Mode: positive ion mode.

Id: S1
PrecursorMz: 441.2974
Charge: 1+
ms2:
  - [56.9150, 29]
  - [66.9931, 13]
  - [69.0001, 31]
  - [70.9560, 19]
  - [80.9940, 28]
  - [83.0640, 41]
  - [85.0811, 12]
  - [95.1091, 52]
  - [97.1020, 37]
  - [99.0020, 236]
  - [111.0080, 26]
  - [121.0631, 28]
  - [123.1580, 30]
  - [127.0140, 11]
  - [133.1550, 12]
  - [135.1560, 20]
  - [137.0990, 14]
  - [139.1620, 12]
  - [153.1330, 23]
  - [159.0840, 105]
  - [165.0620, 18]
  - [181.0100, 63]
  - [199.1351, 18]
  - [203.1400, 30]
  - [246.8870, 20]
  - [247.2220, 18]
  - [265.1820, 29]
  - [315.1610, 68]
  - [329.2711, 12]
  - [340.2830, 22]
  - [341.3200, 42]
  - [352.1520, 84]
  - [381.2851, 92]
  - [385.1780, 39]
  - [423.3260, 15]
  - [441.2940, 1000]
Best ion formula, uncertain: C26H42NaO4+. Retention 22.6 min.

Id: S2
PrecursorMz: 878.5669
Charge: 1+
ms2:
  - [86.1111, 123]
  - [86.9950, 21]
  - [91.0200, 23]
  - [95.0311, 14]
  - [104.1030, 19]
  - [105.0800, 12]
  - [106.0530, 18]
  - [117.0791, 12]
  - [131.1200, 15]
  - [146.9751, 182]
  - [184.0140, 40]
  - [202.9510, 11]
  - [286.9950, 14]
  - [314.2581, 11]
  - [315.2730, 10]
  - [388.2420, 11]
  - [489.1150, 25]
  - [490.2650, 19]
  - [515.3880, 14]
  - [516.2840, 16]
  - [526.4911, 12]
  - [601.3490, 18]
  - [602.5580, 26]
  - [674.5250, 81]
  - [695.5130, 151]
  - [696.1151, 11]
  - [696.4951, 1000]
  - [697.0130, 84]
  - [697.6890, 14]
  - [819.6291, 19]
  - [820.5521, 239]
C50H82NNaO8P+; most likely C50H82NO8P as [M+Na]+. No structure assigned. Likely class: Glycerophospholipids. This scan alone may not settle the call. Estimated probability 0.76. Retention 22.6 min.

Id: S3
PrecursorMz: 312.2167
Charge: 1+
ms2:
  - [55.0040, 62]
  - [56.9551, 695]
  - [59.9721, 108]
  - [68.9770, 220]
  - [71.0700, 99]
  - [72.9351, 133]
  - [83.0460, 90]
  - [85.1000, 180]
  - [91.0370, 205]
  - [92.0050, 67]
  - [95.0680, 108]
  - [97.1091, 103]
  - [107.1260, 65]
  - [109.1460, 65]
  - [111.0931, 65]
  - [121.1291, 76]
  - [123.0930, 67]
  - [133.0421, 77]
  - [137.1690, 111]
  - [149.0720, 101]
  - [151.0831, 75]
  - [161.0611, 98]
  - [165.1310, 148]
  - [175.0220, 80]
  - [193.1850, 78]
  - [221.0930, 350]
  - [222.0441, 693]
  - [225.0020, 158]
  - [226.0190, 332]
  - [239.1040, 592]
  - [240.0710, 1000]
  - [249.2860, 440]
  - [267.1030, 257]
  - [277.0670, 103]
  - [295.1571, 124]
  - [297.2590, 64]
Best ion formula, uncertain: C17H30NO4+. Some main peaks are unassigned, so the spectrum may be mixed. Retention 22.7 min.

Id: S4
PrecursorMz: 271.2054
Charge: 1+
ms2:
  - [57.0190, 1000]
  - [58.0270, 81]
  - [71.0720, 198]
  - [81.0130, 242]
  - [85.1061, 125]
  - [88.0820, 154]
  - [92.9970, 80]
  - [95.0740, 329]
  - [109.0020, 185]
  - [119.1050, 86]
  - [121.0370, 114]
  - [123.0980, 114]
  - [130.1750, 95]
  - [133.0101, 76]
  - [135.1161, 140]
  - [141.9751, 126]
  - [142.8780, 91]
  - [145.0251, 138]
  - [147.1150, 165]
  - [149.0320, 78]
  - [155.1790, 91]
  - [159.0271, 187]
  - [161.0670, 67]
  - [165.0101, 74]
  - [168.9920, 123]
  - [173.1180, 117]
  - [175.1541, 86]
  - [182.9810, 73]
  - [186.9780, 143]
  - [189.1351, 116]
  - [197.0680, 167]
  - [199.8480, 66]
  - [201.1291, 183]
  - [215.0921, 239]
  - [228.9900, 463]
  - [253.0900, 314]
Unknown. Retention 22.7 min.

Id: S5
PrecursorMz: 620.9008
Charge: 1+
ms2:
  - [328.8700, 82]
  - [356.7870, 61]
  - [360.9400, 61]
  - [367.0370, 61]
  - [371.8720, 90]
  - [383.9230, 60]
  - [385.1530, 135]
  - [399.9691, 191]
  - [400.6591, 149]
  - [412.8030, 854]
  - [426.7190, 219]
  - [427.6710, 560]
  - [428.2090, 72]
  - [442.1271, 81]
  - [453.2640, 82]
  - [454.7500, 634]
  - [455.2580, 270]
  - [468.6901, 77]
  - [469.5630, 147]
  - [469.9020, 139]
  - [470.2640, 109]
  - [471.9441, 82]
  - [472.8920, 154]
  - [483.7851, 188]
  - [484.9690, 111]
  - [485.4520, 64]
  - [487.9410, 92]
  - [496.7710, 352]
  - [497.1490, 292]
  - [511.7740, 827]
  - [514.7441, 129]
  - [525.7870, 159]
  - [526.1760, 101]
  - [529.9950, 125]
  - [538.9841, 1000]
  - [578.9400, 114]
Likely inorganic or metal-containing ion. Estimated probability 0.65. Retention 22.7 min.

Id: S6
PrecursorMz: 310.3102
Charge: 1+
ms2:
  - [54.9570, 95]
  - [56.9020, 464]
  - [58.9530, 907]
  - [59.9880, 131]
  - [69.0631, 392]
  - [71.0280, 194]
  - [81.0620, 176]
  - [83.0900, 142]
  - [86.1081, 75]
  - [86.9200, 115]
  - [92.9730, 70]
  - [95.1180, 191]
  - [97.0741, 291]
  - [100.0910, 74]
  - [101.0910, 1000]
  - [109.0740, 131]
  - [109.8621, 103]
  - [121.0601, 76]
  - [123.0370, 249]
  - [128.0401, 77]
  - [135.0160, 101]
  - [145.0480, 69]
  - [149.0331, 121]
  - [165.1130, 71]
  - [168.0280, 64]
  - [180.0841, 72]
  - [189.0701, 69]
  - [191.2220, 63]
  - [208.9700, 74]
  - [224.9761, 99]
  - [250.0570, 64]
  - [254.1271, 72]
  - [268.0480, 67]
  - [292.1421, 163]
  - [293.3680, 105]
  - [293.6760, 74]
Best ion formula, uncertain: C20H40NO+. Some main peaks are unassigned, so the spectrum may be mixed. Retention 22.7 min.

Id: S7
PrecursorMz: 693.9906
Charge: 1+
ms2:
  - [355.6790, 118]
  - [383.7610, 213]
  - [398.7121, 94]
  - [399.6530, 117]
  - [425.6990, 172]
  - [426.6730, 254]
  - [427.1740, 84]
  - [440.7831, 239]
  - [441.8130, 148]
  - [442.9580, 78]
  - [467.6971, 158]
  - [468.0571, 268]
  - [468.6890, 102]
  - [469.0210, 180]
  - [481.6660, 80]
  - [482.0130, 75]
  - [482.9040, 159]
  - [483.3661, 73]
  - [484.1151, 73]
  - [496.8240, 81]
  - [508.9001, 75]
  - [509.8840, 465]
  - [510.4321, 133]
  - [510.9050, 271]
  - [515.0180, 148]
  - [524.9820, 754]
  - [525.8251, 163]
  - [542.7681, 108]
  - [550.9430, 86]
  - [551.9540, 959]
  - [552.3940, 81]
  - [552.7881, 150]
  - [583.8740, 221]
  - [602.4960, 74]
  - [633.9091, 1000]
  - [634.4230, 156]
Likely inorganic or metal-containing ion. Estimated probability 0.65. Retention 22.7 min.

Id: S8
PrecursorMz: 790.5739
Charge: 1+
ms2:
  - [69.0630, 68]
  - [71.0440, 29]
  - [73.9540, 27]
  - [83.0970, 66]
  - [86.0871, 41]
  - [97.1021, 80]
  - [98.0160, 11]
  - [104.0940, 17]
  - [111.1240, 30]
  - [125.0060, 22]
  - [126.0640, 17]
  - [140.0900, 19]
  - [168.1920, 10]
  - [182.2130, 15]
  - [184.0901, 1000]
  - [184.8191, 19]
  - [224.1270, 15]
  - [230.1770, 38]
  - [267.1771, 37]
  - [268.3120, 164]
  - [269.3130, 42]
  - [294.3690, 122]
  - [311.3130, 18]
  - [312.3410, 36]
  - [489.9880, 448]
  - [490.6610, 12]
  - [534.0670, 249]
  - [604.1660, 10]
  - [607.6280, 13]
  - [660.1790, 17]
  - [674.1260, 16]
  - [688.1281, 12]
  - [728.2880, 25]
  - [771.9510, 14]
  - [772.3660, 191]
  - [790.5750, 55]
Ion formula C46H81NO7P+; adduct and structure open. This scan alone may not settle the call. Retention 22.7 min.

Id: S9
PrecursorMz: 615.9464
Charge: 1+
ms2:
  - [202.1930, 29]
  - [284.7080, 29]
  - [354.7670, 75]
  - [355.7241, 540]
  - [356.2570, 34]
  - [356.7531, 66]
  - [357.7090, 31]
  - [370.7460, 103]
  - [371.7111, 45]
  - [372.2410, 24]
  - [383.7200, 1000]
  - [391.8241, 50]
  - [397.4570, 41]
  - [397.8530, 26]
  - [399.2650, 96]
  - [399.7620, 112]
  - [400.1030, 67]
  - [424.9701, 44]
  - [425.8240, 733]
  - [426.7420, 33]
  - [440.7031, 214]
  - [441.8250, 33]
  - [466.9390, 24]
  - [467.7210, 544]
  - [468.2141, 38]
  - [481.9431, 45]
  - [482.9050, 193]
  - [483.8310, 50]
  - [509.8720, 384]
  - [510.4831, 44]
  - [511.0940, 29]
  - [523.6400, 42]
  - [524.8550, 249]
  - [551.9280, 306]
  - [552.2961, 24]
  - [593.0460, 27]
Likely inorganic or metal-containing ion. Estimated probability 0.65. Retention 22.7 min.

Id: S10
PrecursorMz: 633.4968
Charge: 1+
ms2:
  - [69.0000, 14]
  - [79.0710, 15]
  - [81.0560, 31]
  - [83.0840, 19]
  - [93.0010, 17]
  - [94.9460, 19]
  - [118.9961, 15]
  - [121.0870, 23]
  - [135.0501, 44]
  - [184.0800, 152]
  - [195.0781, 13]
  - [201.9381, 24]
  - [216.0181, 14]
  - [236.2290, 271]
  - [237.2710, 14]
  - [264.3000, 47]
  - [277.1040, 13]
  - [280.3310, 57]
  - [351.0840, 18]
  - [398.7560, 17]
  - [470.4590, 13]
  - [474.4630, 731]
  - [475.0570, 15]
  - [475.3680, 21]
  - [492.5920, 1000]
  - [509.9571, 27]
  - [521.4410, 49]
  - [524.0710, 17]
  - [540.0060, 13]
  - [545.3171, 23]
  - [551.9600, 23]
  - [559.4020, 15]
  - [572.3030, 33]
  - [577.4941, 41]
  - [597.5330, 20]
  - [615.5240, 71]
Best ion formula, uncertain: C34H70N2O6P+. Retention 22.7 min.

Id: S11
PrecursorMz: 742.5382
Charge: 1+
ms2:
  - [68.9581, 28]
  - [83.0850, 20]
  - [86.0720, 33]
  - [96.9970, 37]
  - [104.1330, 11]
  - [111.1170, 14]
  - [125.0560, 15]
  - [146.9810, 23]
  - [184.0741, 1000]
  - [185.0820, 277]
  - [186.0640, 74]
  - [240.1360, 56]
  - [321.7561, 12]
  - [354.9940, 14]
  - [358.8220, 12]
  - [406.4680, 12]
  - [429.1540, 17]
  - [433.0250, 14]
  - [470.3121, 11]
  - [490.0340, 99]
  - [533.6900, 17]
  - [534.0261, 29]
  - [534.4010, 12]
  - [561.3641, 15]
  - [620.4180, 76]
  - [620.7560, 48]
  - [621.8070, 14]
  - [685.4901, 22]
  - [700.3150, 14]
Best ion formula, uncertain: C41H77NO8P+. Retention 22.7 min.

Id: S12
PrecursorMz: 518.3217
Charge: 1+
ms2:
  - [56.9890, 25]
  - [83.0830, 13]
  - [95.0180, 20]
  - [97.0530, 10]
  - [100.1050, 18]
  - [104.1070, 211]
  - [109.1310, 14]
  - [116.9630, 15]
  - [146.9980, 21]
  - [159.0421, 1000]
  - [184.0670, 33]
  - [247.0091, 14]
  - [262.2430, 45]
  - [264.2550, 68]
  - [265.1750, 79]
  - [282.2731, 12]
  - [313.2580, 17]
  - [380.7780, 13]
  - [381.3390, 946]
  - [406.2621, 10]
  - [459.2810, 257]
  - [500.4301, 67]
Probably LPC 16:0, C24H50NO7P, as [M+Na]+. Another ion of the same compound would help confirm this. Estimated probability 0.72. Retention 22.7 min.
Annotated peaks: m/z 104.1070 C5H14NO+

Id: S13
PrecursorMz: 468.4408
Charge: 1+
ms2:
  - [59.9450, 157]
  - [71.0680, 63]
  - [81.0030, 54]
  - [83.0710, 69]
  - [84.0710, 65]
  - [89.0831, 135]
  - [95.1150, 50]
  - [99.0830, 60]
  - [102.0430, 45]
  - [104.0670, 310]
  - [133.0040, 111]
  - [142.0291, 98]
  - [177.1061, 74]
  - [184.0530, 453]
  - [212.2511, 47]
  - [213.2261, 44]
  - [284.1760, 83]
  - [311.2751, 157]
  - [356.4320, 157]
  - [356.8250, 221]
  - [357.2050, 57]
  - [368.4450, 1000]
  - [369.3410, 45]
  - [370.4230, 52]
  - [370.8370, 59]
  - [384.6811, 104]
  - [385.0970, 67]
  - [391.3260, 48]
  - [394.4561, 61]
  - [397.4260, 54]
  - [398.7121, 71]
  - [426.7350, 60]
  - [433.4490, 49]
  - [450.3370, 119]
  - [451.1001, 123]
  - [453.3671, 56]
Best ion formula, uncertain: C29H58NO3+. Retention 22.7 min.

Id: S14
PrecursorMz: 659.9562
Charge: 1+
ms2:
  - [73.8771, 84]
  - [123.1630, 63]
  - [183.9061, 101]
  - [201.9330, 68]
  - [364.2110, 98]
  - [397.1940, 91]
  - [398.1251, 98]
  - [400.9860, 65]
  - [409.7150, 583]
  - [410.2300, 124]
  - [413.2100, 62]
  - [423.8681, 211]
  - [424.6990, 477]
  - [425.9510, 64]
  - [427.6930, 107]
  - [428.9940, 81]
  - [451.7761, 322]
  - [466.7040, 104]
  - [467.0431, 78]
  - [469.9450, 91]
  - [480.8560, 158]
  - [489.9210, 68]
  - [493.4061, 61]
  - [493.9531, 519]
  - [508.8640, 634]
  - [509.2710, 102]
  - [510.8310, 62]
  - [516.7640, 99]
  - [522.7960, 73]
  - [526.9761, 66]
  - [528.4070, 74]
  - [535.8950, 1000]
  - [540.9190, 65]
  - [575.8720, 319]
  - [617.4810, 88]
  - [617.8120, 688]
Likely inorganic or metal-containing ion. Estimated probability 0.65. Retention 22.7 min.

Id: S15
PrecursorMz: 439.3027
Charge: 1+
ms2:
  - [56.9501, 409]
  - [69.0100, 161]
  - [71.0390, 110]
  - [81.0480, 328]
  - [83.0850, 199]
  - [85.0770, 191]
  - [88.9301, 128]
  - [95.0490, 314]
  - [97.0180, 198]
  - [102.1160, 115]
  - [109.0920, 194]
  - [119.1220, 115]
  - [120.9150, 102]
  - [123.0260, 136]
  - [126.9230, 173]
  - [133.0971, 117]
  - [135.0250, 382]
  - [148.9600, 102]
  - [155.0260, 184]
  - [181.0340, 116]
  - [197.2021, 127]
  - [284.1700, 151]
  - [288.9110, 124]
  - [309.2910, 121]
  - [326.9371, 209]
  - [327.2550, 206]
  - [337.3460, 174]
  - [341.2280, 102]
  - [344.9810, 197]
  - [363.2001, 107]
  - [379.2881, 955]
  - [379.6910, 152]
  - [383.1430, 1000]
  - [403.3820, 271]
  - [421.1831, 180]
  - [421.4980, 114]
Not annotated. Retention 22.7 min.

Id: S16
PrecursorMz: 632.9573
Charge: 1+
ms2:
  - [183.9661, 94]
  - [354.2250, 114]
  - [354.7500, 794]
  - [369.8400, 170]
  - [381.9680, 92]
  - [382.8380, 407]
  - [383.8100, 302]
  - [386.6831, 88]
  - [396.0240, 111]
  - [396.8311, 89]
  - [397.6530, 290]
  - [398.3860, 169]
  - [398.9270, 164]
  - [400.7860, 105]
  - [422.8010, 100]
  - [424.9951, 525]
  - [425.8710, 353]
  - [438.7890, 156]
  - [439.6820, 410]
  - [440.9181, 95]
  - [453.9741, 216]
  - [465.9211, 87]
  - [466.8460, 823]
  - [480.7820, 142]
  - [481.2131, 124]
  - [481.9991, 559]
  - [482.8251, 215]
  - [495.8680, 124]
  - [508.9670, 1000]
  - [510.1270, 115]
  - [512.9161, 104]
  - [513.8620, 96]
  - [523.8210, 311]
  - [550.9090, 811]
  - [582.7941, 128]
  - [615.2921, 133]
Likely inorganic or metal-containing ion. Estimated probability 0.65. Retention 22.7 min.

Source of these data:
Organism: Homo sapiens
Mass spectrometer: Orbitrap Eclipse
Sample metadata: method: MS/MS in quadrupole linear ion trap; material: plasma (NIST SRM 1950 reference material)
Title: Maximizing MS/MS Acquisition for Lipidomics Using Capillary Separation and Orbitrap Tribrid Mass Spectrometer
